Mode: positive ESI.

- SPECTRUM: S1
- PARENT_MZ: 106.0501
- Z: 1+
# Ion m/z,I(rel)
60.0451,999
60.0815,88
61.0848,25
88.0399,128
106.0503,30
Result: [M+H]+ of C3H7NO3; a weak lead is SERINE, NC(CO)C(=O)O or something close to it. tR 206 s.
Peak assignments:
60.0451 C2H6NO+ (loss of CH2O2)
88.0399 C3H6NO2+ (loss of H2O)
106.0503 precursor
Ranked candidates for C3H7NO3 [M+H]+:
SERINE, NC(CO)C(=O)O: 42%
other: 58%

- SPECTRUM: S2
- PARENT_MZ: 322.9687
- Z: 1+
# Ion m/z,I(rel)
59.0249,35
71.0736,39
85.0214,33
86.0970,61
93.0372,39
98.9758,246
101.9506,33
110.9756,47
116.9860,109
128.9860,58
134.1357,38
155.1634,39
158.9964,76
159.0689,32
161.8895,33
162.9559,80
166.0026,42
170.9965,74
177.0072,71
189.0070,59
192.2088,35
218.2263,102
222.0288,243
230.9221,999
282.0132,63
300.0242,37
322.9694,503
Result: Likely inorganic or metal-containing ion. A better scan would help confirm this. tR 200 s.

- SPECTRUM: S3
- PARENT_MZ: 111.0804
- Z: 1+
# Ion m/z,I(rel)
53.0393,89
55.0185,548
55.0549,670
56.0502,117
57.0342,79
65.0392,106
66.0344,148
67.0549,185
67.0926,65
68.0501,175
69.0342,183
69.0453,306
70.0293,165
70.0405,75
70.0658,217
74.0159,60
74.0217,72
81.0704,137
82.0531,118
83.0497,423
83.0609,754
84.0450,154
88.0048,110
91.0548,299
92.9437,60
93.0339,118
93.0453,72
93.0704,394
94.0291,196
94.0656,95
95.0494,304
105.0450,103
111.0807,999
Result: Mass differences fit H2O to 93.0704, C2H4 to 83.0497, C3H6 to 69.0342, C4H8 to 55.0185. Small ions: 95.0494 C6H7O+, 93.0704 C7H9+, 83.0609 C4H7N2+, 83.0497 C5H7O+, 81.0704 C6H9+, 70.0658 C4H8N+, 69.0453 C3H5N2+, 69.0342 C4H5O+, 68.0501 C4H6N+, 67.0549 C5H7+, 66.0344 C4H4N+, 65.0392 C5H5+, 57.0342 C3H5O+, 56.0502 C3H6N+, 55.0549 C4H7+, 55.0185 C3H3O+, 53.0393 C4H5+. No formula scored well. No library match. tR 201 s.

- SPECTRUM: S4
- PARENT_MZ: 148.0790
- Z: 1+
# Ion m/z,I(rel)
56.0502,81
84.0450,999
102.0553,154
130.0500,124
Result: Small ions: 56.0502 C3H6N+. Formula candidates: C6H14NOS+ (56% of fragment height). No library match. tR 199 s.

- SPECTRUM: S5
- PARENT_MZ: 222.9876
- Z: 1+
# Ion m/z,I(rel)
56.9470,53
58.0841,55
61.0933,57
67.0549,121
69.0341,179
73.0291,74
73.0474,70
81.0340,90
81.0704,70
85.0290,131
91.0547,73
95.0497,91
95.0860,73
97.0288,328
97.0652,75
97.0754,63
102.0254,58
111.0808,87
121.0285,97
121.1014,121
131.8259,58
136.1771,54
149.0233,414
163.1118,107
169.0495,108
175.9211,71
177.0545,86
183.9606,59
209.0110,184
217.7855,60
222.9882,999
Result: No formula scored well. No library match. tR 201 s.

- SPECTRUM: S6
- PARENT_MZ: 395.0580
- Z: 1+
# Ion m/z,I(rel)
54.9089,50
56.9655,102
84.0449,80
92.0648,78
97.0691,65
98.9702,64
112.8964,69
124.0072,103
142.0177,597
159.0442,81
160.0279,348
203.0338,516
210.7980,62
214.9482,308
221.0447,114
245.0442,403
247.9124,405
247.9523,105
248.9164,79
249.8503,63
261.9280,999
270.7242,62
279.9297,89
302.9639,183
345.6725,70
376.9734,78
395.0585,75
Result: Likely inorganic or metal-containing ion. tR 196 s.

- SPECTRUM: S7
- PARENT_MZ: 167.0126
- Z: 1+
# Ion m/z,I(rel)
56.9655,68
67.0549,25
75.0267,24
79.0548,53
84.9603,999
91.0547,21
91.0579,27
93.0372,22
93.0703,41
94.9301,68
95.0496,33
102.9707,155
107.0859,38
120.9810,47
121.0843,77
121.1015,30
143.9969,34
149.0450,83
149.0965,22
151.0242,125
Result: Probably not a sample metabolite as such: calcium adduct ion, CaC5H7N2O2+. tR 203 s.

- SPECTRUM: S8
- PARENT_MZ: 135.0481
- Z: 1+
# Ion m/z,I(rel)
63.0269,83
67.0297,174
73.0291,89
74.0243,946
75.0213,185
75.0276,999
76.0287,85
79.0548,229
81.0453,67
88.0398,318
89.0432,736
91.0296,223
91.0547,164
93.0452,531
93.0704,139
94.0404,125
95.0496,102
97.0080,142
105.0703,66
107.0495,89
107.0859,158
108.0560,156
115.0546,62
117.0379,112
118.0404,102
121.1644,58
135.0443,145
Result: The ion is C4H8NO4+. What was isolated is the M+1 isotope of that ion. tR 196 s.

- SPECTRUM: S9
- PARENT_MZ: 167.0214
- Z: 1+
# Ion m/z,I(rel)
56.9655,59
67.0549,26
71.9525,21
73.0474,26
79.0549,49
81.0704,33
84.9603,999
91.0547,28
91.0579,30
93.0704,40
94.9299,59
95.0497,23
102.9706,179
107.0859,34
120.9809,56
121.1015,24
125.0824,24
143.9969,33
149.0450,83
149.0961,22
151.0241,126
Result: Probably not a sample metabolite as such: calcium adduct ion, CaCH9N3O4+. tR 197 s.

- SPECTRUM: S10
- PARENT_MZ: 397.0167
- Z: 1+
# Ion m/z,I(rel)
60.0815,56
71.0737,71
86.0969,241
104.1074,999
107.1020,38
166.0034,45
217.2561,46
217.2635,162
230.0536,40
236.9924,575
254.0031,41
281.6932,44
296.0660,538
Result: Small ions: 104.1074 C5H14NO+, 86.0969 C5H12N+, 60.0815 C3H10N+. No formula scored well. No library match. tR 197 s.

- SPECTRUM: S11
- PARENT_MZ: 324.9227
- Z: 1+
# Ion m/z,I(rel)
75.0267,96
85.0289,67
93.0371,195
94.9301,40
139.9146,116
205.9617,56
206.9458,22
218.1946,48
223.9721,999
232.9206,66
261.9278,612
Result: Likely inorganic or metal-containing ion. tR 198 s.

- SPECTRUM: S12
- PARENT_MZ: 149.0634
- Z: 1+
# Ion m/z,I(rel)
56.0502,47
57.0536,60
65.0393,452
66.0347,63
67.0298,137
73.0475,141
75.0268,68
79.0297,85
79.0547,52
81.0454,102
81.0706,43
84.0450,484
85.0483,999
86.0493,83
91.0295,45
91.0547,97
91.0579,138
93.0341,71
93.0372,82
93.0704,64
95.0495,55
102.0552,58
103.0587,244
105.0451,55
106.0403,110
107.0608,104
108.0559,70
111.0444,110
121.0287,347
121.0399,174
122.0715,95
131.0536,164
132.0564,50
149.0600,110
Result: The ion is C5H10NO4+. What was isolated is the M+1 isotope of that ion. tR 207 s.

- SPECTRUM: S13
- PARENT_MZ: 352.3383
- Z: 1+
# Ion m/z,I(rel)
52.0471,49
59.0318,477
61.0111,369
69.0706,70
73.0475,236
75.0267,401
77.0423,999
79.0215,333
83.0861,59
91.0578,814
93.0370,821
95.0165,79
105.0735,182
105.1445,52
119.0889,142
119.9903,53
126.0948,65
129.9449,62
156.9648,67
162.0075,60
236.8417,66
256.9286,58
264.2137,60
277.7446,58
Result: Small ions: 83.0861 C6H11+, 69.0706 C5H9+. No formula scored well. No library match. tR 201 s.

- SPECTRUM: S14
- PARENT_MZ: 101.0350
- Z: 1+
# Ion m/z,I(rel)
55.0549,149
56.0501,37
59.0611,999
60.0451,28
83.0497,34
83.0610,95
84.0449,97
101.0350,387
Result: No formula scored well. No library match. tR 201 s.

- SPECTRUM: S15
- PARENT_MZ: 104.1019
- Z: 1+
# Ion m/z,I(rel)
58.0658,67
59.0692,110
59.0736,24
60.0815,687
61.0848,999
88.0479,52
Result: No formula scored well. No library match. tR 197 s.

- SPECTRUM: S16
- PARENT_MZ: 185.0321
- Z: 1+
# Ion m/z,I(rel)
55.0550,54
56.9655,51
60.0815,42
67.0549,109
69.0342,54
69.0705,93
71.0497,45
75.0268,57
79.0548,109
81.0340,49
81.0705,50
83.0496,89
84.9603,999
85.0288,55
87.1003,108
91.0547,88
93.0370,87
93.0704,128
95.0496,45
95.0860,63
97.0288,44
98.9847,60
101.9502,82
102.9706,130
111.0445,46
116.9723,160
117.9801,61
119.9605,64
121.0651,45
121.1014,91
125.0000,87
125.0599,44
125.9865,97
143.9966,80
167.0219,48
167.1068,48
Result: Best ion formula, uncertain: C5H10KN2O3+. This ion alone may not settle the call. Much of the strong signal is not assigned to this ion. tR 205 s.

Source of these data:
Organism or sample type: Arabidopsis thaliana
MS platform: Q Exactive
Sample metadata: method: C18 reverse phase, positive ESI, Q Exactive; extract: methanol-water (1:1); setting: ambient light; time: 3 h after wounding; genotype: sulfotransferase 2a mutant; material: leaves; treatment: wounding
Dataset: Athaliana WT mutant 0-6h positive mode
Repository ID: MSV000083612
